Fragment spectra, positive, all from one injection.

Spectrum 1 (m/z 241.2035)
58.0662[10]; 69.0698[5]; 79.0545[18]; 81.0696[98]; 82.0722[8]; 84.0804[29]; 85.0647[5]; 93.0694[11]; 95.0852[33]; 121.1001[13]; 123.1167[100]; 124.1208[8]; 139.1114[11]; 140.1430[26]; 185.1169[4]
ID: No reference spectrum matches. No confident formula. Low-mass fragments fit 140.1430 C9H18N+, 84.0804 C5H10N+. Often a marker: 84.0804 (lysine or pipecolate immonium); isomers are possible. RT = 4.1 min

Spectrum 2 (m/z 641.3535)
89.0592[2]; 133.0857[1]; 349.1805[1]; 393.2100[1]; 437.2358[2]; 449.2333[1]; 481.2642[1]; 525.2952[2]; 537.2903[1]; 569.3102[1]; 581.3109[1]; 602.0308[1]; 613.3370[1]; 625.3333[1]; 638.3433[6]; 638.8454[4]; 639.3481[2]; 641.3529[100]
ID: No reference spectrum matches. No confident formula. Low-mass fragments fit 133.0857 C6H13O3+, 89.0592 C4H9O2+. Often a marker: 133.0857 (polyethylene glycol unit), 89.0592 (polyethylene glycol unit); isomers are possible. RT = 4.1 min

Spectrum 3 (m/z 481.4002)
123.1171[11] "C9H15+"; 140.1425[34] "C9H18N+"; 141.1440[5]; 342.2665[21]; 343.2709[5]; 481.4009[100] "C28H53N2O4+ (precursor)"
ID: [M+H]+ of C28H52N2O4; best candidate, uncertain: Bis(2,2,6,6-tetramethyl-4-piperidyl)sebacate, CC1(C)CC(OC(=O)CCCCCCCCC(=O)OC2CC(C)(C)NC(C)(C)C2)CC(C)(C)N1. Class: Fatty Acyls. Confidence 0.66. RT = 4.1 min.
Structure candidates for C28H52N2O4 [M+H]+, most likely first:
Bis(2,2,6,6-tetramethyl-4-piperidyl)sebacate, CC1(C)CC(OC(=O)CCCCCCCCC(=O)OC2CC(C)(C)NC(C)(C)C2)CC(C)(C)N1 (0.66)
CCCCCCCC(C(=O)OC1CC(C)(C)NC(C)(C)C1)C(=O)OC1CC(C)(C)NC(C)(C)C1 (0.04)
something else (0.30)

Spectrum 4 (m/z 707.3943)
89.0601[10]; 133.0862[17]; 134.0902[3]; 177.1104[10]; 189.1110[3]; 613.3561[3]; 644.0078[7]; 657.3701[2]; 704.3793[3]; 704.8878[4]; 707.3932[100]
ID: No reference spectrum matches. No confident formula. Low-mass fragments fit 133.0862 C6H13O3+, 89.0601 C4H9O2+. Often a marker: 133.0862 (polyethylene glycol unit), 89.0601 (polyethylene glycol unit); isomers are possible. RT = 4.2 min

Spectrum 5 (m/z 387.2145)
83.0842[6]; 89.0594[100] "C4H9O2+"; 91.0654[7]; 98.9839[19] "H4O4P+"; 101.0977[28]; 124.9985[15]; 145.1220[57] "C8H17O2+"; 146.1218[6]; 169.0269[11]; 187.0364[31] "C4H12O6P+"; 243.0997[23] "C8H20O6P+ (loss of C8H16O2)"; 244.1015[5]
ID: Likely bis[2-(2-butoxyethoxy)ethyl] hydrogen phosphate, CCCCOCCOCCOP(=O)(O)OCCOCCOCCCC (C16H35O8P, [M+H]+). Confidence 0.70. RT = 4.4 min.
Structure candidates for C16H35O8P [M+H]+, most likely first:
bis[2-(2-butoxyethoxy)ethyl] hydrogen phosphate, CCCCOCCOCCOP(=O)(O)OCCOCCOCCCC (0.70)
something else (0.30)

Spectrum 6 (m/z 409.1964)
146.9816[19] "C2H5NaO4P+"; 185.1148[100] "C8H18NaO3+"; 186.1169[10]; 191.0074[15] "C4H9NaO5P+"; 247.0700[20] "C8H17NaO5P+ (loss of C8H18O3)"; 265.0811[83] "C8H19NaO6P+ (loss of C8H16O2)"; 266.0835[8]; 321.1438[8] "C12H27NaO6P+ (loss of C4H8O2)"; 409.1965[85] "C16H35NaO8P+ (precursor)"
ID: [M+Na]+ of C16H35O8P; best candidate, uncertain: bis[2-(2-butoxyethoxy)ethyl] hydrogen phosphate, CCCCOCCOCCOP(=O)(O)OCCOCCOCCCC. Confidence 0.69. RT = 4.5 min.
Structure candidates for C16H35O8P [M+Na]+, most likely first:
bis[2-(2-butoxyethoxy)ethyl] hydrogen phosphate, CCCCOCCOCCOP(=O)(O)OCCOCCOCCCC (0.69)
something else (0.31)

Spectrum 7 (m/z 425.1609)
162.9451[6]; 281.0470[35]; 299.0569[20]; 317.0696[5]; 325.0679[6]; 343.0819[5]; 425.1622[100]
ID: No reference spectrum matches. Formula candidates: C25H21N4O3+ (75% of fragment height). RT = 4.5 min

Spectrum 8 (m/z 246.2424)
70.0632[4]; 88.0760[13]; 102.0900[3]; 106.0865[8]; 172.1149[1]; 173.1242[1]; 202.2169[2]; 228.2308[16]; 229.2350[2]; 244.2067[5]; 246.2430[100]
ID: Composition C14H32NO2+; not identified further. RT = 4.6 min

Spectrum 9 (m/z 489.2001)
149.0224[2] "C8H5O3+"; 166.0522[2] "C11H6N2+•"; 171.0051[1]; 185.1163[1] "C10H17O3+"; 265.0824[3]; 370.0225[1]; 388.0352[1]; 489.1998[100] "C26H30N2NaO6+ (precursor)"
ID: Best ion formula, uncertain: C26H30N2NaO6+. This scan alone may not settle the call. Confidence 0.79. RT = 4.8 min

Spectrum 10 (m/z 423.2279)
81.0690[7] "C6H9+"; 95.0852[8] "C7H11+"; 105.0328[42] "C7H5O+"; 106.0357[4]; 122.0597[6] "C7H8NO+"; 137.1317[36] "C10H17+"; 138.1355[5]; 149.0227[100] "C8H5O3+"; 150.0263[10]; 154.1592[10] "C10H20N+"; 166.0492[24] "C8H8NO3+"; 178.0500[9] "C9H8NO3+"; 302.1736[12] "C18H24NO3+ (loss of C7H7NO)"; 405.2187[8]; 423.2275[10] "C25H31N2O4+ (precursor)"
ID: C25H31N2O4+; most likely C25H30N2O4 as [M+H]+. No structure assigned. Confidence 0.90. RT = 5.2 min

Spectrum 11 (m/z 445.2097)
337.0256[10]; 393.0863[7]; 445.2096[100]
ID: Composition C25H30N2NaO4+; not identified further. Another ion of the same compound would help confirm this. RT = 5.2 min

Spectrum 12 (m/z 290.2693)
88.0746[35]; 118.0855[13] "C5H12NO2+ (loss of C11H24O)"; 122.0800[4] "C4H12NO3+ (loss of C12H24)"; 242.2472[100] "C15H32NO+ (loss of CH4O2)"; 243.2508[13]; 272.2596[5]; 290.2670[30] "C16H36NO3+ (precursor)"
ID: Best ion formula, uncertain: C16H36NO3+. Confidence 0.50. RT = 5.4 min.
Structure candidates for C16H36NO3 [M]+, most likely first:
dodecyl-hydroxy-bis(2-hydroxyethyl)azanium, CCCCCCCCCCCC[N+](O)(CCO)CCO (0.43)
something else (0.57)

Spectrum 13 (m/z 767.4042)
137.1319[32] "C10H17+"; 148.0394[8] "C8H6NO2+"; 149.0225[13] "C8H5O3+"; 154.1582[21] "C10H20N+"; 283.1823[13]; 284.1685[13]; 301.1888[16]; 302.1761[37]; 448.2240[50]; 449.2130[32]; 450.2082[13]; 466.2335[29] "C26H32N3O5+"; 467.2397[13]; 584.3506[15] "C41H46NO2+ (loss of C3H9N3O6)"; 585.3536[14] "C33H49N2O7+ (loss of C11H6N2O)"; 602.3596[69]; 603.3632[25]; 767.4021[100] "C44H55N4O8+ (precursor)"
ID: C44H55N4O8+; most likely C44H54N4O8 as [M+H]+. No structure assigned. Confidence 0.81. RT = 5.7 min

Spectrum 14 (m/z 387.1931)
175.0150[100] "C6H8O4P+"; 176.0178[6]; 193.0261[4] "C6H10O5P+ (loss of C13H22O)"; 227.0464[6] "C10H12O4P+ (loss of C9H20O2)"; 231.0780[12] "C10H16O4P+ (loss of C9H16O2)"; 275.0671[16] "C11H16O6P+ (loss of C8H16)"; 331.1301[47] "C15H24O6P+ (loss of C4H8)"; 332.1324[6]
ID: Best ion formula, uncertain: C19H32O6P+. Confidence 0.66. RT = 5.7 min.
Structure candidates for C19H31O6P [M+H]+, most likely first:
CC(C)(C)c1ccc(OP2(=O)OCC(CO)(CO)CO2)c(C(C)(C)C)c1 (in silico) (0.18)
something else (0.82)

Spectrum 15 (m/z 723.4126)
105.0316[11] "C5H3N3+•"; 134.0563[5] "C3H8N3O3+"; 137.1319[24] "C10H17+"; 154.1581[25] "C10H20N+"; 155.1619[7]; 258.1848[23] "C17H24NO+"; 284.1658[5]; 300.2035[7]; 302.1744[12] "C18H24NO3+"; 405.2171[11] "C25H29N2O3+"; 422.2400[10] "C22H34N2O6+•"; 448.2248[20]; 449.2132[17]; 466.2304[20]; 467.2401[10] "C26H33N3O5+•"; 557.3908[5]; 602.3636[10] "C41H48NO3+ (loss of C2H7N3O3)"; 723.4114[100] "C43H55N4O6+ (precursor)"
ID: C43H55N4O6+; most likely C43H54N4O6 as [M+H]+. No structure assigned. Confidence 0.77. RT = 6.0 min

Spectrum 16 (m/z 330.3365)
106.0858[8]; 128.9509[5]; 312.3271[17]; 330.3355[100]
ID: Composition C20H44NO2+; not identified further. RT = 6.5 min

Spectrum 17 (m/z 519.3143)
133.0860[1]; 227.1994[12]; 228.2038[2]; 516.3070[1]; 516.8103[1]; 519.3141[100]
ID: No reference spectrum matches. Formula candidates: C30H47O5S+ (59% of fragment height). RT = 6.9 min

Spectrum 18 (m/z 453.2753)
89.0600[1]; 227.2005[30] "C14H27O2+"; 228.2038[5]; 450.2653[2]; 453.2751[100] "C27H37N2O4+ (precursor)"
ID: [M+H]+ of C27H36N2O4; best candidate, uncertain: Repaglinide, CCOc1cc(CC(=O)NC(CC(C)C)c2ccccc2N2CCCCC2)ccc1C(=O)O. This scan alone may not settle the call. Confidence 0.56. RT = 6.9 min.
Structure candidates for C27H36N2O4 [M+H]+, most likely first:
Repaglinide, CCOc1cc(CC(=O)NC(CC(C)C)c2ccccc2N2CCCCC2)ccc1C(=O)O (0.56)
something else (0.44)

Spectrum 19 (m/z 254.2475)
69.0695[61] "C5H9+ (loss of C11H23NO)"; 79.0540[38] "C6H7+ (loss of C10H25NO)"; 81.0695[61] "C6H9+ (loss of C10H23NO)"; 83.0853[100] "C6H11+ (loss of C10H21NO)"; 86.0596[46] "C4H8NO+ (loss of C12H24)"; 93.0694[68] "C7H9+ (loss of C9H23NO)"; 95.0851[82] "C7H11+ (loss of C9H21NO)"; 97.0642[52] "C6H9O+ (loss of C10H23N)"; 97.1008[72] "C7H13+ (loss of C9H19NO)"; 100.0755[67] "C5H10NO+ (loss of C11H22)"; 107.0851[71] "C8H11+ (loss of C8H21NO)"; 111.0804[54] "C7H11O+ (loss of C9H21N)"; 121.1007[62] "C9H13+ (loss of C7H19NO)"; 125.0956[36] "C8H13O+ (loss of C8H19N)"; 135.1162[74] "C10H15+ (loss of C6H17NO)"; 149.1318[43]; 212.2372[49] "C14H30N+ (loss of C2H2O)"; 254.2467[47] "C16H32NO+ (precursor)"
ID: C16H32NO+; most likely C16H31NO as [M+H]+. No structure assigned. Confidence 0.73. RT = 7.2 min

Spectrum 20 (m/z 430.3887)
158.9634[5]; 311.2945[100] "C20H39O2+ (loss of C5H13NO2)"; 312.2972[23]; 430.3916[8] "C25H52NO4+ (precursor)"
ID: Tentatively bis(2-hydroxyethyl)-methyl-(2-octadecanoyloxyethyl)azanium, CCCCCCCCCCCCCCCCCC(=O)OCC[N+](C)(CCO)CCO or a related isomer (C25H52NO4, [M]+). Confidence 0.62. RT = 7.3 min.
Structure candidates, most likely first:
bis(2-hydroxyethyl)-methyl-(2-octadecanoyloxyethyl)azanium, CCCCCCCCCCCCCCCCCC(=O)OCC[N+](C)(CCO)CCO as [M]+ (0.62)
2-(2-prop-2-enoxyethoxy)ethyl octadecanoate, C=CCOCCOCCOC(=O)CCCCCCCCCCCCCCCCC as [M+NH4]+ (0.04)
2-[2-[2-(methylamino)ethoxy]ethoxy]ethyl octadecanoate, CCCCCCCCCCCCCCCCCC(=O)OCCOCCOCCNC as [M+H]+ (0.03)
something else (0.31)

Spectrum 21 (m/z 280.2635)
67.0550[17] "C5H7+"; 69.0699[19] "C5H9+"; 81.0697[61] "C6H9+ (loss of C12H25NO)"; 83.0850[27] "C6H11+ (loss of C12H23NO)"; 91.0539[22] "C7H7+ (loss of C11H27NO)"; 93.0694[24] "C7H9+ (loss of C11H25NO)"; 95.0852[100] "C7H11+ (loss of C11H23NO)"; 97.1004[20] "C7H13+ (loss of C11H21NO)"; 105.0693[29] "C8H9+ (loss of C10H25NO)"; 107.0854[22] "C8H11+ (loss of C10H23NO)"; 109.1007[55] "C8H13+ (loss of C10H21NO)"; 119.0849[30] "C9H11+ (loss of C9H23NO)"; 121.1009[19] "C9H13+ (loss of C9H21NO)"; 123.1167[20] "C9H15+ (loss of C9H19NO)"; 133.1006[34] "C10H13+ (loss of C8H21NO)"; 147.1163[25] "C11H15+ (loss of C7H19NO)"; 161.1317[20]; 245.2268[19] "C18H29+ (loss of H2O + NH3)"
ID: A weak lead: FA 18:2 amide, C18H33NO, [M+H]+. Confidence 0.56. RT = 7.5 min

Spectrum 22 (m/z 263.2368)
67.0533[14] "C5H7+ (loss of C13H24O)"; 79.0538[24] "C6H7+ (loss of C12H24O)"; 81.0694[67] "C6H9+ (loss of C12H22O)"; 91.0548[18] "C7H7+ (loss of C11H24O)"; 93.0701[17] "C7H9+ (loss of C11H22O)"; 95.0854[100] "C7H11+ (loss of C11H20O)"; 105.0692[12] "C8H9+ (loss of C10H22O)"; 107.0863[22] "C8H11+ (loss of C10H20O)"; 109.1003[41] "C8H13+ (loss of C10H18O)"; 119.0856[17] "C9H11+ (loss of C9H20O)"; 121.1013[15] "C9H13+ (loss of C9H18O)"; 133.0997[23]; 137.0960[11] "C9H13O+ (loss of C9H18)"; 147.1159[16] "C11H15+ (loss of C7H16O)"; 161.1319[16] "C12H17+ (loss of C6H14O)"; 245.2253[15] "C18H29+ (loss of H2O)"; 261.1302[23]; 263.2389[20] "C18H31O+ (precursor)"
ID: Composition C18H31O+; not identified further. Confidence 1.00. RT = 7.5 min

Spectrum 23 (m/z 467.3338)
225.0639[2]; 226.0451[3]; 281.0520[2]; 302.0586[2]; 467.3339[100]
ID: Reads as siloxane background ion. This scan alone may not settle the call. Confidence 0.93. RT = 7.7 min

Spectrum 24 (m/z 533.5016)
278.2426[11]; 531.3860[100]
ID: Composition C32H66N2NaO2+; not identified further. Another ion of the same compound would help confirm this. Some main peaks are unassigned, so the spectrum may be mixed. RT = 7.8 min

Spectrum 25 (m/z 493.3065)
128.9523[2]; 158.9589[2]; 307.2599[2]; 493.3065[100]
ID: Best ion formula, uncertain: C30H41N2O4+. This scan alone may not settle the call. RT = 7.9 min

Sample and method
Source given for the study: Marine Sediment
MS platform: impact
Sample: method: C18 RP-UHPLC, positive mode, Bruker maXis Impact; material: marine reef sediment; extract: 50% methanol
Study: SEED Sediment Samples Dec 2018
Accession: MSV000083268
